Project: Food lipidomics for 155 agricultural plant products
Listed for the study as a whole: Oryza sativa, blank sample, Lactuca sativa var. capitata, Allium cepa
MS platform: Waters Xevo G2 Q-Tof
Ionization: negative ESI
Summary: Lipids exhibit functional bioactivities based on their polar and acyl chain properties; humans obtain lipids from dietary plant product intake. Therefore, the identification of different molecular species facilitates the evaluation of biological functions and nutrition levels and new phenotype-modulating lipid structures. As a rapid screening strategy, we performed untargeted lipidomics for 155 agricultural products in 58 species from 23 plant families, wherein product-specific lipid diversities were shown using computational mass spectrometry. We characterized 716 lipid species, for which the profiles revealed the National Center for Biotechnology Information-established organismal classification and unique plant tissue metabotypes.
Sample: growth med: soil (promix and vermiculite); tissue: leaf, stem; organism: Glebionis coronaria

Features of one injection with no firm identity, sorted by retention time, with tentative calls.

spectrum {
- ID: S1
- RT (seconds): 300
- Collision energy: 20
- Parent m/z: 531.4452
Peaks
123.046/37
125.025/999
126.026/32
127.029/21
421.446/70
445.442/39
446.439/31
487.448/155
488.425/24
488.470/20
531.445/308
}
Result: Likely formula C34H60O4 ([M-H]-, ion C34H59O4-). Estimated probability 0.73.
Fragment ions: 531.445 C34H59O4- (precursor) | 487.448 C33H59O2- (loss of CO2) | 125.025 C6H5O3-
Candidates for C34H60O4 [M-H]-, with the chance of each: 0.14 CCCCCCCCCCCCCCCCCCCCCCCCCCCC(=O)c1c(O)cc(O)cc1O (in silico) | 0.86 none of these

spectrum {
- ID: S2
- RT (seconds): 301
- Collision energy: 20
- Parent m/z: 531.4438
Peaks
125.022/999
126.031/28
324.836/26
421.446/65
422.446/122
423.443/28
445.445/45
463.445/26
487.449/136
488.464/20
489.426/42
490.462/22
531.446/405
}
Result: Likely formula C34H60O4 ([M-H]-, ion C34H59O4-). Estimated probability 0.72.
Fragment ions: 531.446 C34H59O4- (precursor) | 489.426 C32H57O3- (loss of C2H2O) | 487.449 C33H59O2- (loss of CO2) | 445.445 C31H57O- (loss of C3H2O3) | 125.022 C6H5O3-
Candidates for C34H60O4 [M-H]-, with the chance of each: 0.14 CCCCCCCCCCCCCCCCCCCCCCCCCCCC(=O)c1c(O)cc(O)cc1O (in silico) | 0.86 none of these

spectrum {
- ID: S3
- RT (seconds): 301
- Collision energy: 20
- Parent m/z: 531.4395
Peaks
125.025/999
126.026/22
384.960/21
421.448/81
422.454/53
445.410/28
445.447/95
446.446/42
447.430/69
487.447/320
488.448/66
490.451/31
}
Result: Likely formula C34H60O4 ([M-H]-, ion C34H59O4-). Estimated probability 0.72.
Fragment ions: 487.447 C33H59O2- (loss of CO2) | 125.025 C6H5O3-
Candidates for C34H60O4 [M-H]-, with the chance of each: 0.14 CCCCCCCCCCCCCCCCCCCCCCCCCCCC(=O)c1c(O)cc(O)cc1O (in silico) | 0.86 none of these

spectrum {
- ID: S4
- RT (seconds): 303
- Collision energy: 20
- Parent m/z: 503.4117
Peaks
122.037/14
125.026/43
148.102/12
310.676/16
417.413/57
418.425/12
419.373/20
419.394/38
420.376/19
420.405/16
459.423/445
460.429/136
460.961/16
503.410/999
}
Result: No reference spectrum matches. No formula scored well. Mass differences fit CO2 to 459.423, C3H2O3 to 417.413.

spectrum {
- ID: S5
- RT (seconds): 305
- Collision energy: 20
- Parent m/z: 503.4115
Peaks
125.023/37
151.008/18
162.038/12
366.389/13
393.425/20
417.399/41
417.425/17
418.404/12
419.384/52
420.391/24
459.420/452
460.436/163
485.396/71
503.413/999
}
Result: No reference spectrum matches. No formula scored well. Mass differences fit H2O to 485.396, CO2 to 459.420.

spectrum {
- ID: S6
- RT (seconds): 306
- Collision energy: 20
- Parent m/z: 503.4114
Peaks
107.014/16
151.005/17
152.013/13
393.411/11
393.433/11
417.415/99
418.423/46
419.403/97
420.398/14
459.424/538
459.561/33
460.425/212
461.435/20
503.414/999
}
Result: Likely formula C32H56O4 ([M-H]-, ion C32H55O4-). Class: Organooxygen compounds. A better scan would help confirm this. Estimated probability 0.92.
Fragment ions: 503.414 C32H55O4- (precursor) | 459.424 C31H55O2- (loss of CO2)
Candidates for C32H56O4 [M-H]-, with the chance of each: 0.41 1-(2,4,6-trihydroxyphenyl)hexacosan-1-one, CCCCCCCCCCCCCCCCCCCCCCCCCC(=O)c1c(O)cc(O)cc1O | 0.59 none of these

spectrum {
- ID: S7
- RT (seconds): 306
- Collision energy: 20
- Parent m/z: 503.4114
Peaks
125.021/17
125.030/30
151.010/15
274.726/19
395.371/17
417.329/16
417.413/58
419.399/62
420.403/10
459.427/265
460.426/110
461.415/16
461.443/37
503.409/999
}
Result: Ion formula C32H55O4-; adduct and structure open. A better scan would help confirm this.

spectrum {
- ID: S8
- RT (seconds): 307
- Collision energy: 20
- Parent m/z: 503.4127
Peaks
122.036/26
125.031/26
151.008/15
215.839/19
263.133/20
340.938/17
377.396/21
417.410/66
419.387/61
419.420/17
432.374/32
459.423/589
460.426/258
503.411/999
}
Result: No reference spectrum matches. No formula scored well. Mass differences fit CO2 to 459.423, C3H2O3 to 417.410.

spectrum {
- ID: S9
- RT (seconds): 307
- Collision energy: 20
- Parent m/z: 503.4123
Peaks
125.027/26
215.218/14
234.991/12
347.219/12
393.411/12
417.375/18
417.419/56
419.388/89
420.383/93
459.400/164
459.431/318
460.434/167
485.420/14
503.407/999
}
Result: Ion formula C32H55O4-; adduct and structure open. A better scan would help confirm this.

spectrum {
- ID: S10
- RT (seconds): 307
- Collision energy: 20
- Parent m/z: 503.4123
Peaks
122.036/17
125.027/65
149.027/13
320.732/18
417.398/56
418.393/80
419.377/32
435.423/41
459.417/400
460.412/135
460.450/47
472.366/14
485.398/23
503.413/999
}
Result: Likely formula C32H56O4 ([M-H]-, ion C32H55O4-). Class: Organooxygen compounds. A better scan would help confirm this. Estimated probability 0.92.
Fragment ions: 503.413 C32H55O4- (precursor) | 485.398 C32H53O3- (loss of H2O) | 459.417 C31H55O2- (loss of CO2)
Candidates for C32H56O4 [M-H]-, with the chance of each: 0.41 1-(2,4,6-trihydroxyphenyl)hexacosan-1-one, CCCCCCCCCCCCCCCCCCCCCCCCCC(=O)c1c(O)cc(O)cc1O | 0.59 none of these

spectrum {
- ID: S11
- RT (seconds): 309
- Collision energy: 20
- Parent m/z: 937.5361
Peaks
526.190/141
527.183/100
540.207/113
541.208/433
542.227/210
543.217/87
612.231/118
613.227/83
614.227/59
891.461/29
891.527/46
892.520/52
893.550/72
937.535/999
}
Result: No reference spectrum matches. No formula scored well. Mass differences fit CO2 to 893.550, CH2O2 to 891.527.

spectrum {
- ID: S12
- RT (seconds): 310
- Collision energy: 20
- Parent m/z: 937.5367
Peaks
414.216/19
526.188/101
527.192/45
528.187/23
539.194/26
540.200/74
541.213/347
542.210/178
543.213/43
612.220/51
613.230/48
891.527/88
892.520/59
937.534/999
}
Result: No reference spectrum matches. No formula scored well. Mass differences fit CH3NO to 892.520, CH2O2 to 891.527.

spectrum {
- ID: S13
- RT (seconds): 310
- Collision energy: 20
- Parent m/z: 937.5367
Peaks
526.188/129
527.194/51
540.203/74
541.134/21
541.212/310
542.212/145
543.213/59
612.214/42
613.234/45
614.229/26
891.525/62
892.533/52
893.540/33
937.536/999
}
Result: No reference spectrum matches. No formula scored well. Mass differences fit CO2 to 893.540, CH2O2 to 891.525.

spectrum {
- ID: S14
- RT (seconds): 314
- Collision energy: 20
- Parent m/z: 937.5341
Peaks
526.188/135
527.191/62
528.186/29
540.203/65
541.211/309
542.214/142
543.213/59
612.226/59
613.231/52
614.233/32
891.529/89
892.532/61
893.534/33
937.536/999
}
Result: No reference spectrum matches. No formula scored well. Mass differences fit CO2 to 893.534, CH2O2 to 891.529.

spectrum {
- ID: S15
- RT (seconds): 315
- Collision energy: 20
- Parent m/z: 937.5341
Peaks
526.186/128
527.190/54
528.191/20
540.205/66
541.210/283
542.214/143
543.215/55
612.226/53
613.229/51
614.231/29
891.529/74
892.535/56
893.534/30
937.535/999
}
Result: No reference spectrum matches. No formula scored well. Mass differences fit CO2 to 893.534, CH2O2 to 891.529.

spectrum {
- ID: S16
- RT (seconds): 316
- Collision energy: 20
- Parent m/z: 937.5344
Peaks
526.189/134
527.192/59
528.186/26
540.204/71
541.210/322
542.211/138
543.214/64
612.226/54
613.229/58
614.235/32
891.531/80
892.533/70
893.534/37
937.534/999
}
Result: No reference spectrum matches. No formula scored well. Mass differences fit CO2 to 893.534, CH2O2 to 891.531.

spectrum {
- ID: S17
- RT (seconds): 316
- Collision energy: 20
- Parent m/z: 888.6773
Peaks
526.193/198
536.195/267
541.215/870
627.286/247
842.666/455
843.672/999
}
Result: Ion formula C49H94NO12-; adduct and structure open. A better scan would help confirm this. Some main peaks are unassigned, so the spectrum may be mixed.

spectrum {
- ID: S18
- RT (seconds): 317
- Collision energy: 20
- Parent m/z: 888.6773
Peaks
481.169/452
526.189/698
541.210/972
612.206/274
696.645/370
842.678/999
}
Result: Best ion formula, uncertain: C49H94NO12-. Some main peaks are unassigned, so the spectrum may be mixed.

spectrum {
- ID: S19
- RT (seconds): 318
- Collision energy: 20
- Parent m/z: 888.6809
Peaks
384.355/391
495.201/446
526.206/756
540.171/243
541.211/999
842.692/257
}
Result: Ion formula C49H94NO12-; adduct and structure open. A better scan would help confirm this. Some main peaks are unassigned, so the spectrum may be mixed.

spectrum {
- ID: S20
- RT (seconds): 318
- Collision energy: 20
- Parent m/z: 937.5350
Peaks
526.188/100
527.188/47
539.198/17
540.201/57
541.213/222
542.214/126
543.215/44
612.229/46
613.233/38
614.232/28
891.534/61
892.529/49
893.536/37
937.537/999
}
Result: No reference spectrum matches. No formula scored well. Mass differences fit CO2 to 893.536, CH2O2 to 891.534.

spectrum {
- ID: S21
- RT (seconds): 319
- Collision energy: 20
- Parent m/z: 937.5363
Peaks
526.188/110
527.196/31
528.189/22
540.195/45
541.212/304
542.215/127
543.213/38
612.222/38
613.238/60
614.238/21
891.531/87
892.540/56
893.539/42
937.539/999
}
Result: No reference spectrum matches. No formula scored well. Mass differences fit CO2 to 893.539, CH2O2 to 891.531.

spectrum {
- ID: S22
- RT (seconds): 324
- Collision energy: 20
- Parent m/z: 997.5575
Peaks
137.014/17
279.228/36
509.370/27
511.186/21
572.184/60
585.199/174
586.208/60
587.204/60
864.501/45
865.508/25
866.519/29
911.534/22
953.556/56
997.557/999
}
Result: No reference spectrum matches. No formula scored well. Mass differences fit CO2 to 953.556, C5H8O4 to 865.508.

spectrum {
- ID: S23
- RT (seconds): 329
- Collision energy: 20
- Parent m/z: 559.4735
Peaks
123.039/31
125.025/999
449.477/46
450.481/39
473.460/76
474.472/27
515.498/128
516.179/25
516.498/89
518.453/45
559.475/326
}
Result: Likely formula C36H64O4 ([M-H]-, ion C36H63O4-). Estimated probability 0.88.
Fragment ions: 559.475 C36H63O4- (precursor) | 125.025 C6H5O3-
Candidates for C36H64O4 [M-H]-, with the chance of each: 0.12 CCCCCCCCCCCCCCCCCCCCCCCCCCCCCC(=O)c1c(O)cc(O)cc1O (in silico) | 0.88 none of these

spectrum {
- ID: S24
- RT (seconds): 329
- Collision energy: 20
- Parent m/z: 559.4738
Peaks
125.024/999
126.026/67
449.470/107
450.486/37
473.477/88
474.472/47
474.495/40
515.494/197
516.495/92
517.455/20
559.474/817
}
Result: Likely formula C36H64O4 ([M-H]-, ion C36H63O4-). Estimated probability 0.89.
Fragment ions: 559.474 C36H63O4- (precursor) | 473.477 C33H61O- (loss of C3H2O3) | 125.024 C6H5O3-
Candidates for C36H64O4 [M-H]-, with the chance of each: 0.12 CCCCCCCCCCCCCCCCCCCCCCCCCCCCCC(=O)c1c(O)cc(O)cc1O (in silico) | 0.88 none of these

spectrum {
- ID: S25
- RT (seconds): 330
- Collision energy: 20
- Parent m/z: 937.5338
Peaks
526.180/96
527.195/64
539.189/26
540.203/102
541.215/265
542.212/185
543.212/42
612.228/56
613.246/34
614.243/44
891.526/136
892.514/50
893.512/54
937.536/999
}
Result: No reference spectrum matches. No formula scored well. Mass differences fit CH3NO to 892.514, CH2O2 to 891.526.

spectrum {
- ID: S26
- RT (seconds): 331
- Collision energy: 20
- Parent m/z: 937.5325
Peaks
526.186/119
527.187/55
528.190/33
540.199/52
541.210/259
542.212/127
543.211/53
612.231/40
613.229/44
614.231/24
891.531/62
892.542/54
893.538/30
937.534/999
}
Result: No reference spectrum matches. No formula scored well. Mass differences fit CO2 to 893.538, CH2O2 to 891.531.

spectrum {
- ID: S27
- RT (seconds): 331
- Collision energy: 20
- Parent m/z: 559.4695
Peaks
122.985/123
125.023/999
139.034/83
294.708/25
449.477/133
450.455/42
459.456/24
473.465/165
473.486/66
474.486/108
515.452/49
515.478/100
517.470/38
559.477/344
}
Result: Likely formula C36H64O4 ([M-H]-, ion C36H63O4-). A better scan would help confirm this. Estimated probability 0.86.
Fragment ions: 559.477 C36H63O4- (precursor) | 515.478 C35H63O2- (loss of CO2) | 515.452 C34H59O3- (loss of C2H4O) | 125.023 C6H5O3-
Candidates for C36H64O4 [M-H]-, with the chance of each: 0.15 CCCCCCCCCCCCCCCCCCCCCCCCCCCCCC(=O)c1c(O)cc(O)cc1O (in silico) | 0.85 none of these

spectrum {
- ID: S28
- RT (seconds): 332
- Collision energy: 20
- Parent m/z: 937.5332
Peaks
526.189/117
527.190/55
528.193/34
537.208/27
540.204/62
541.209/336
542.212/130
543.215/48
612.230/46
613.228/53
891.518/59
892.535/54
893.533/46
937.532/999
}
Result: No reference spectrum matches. No formula scored well. Mass differences fit CO2 to 893.533, CH2O2 to 891.518.

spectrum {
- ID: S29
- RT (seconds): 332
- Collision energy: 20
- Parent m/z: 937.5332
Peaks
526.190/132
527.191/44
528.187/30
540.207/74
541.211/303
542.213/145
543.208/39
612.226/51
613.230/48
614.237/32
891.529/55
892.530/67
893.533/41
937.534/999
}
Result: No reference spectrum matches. No formula scored well. Mass differences fit CO2 to 893.533, CH2O2 to 891.529.
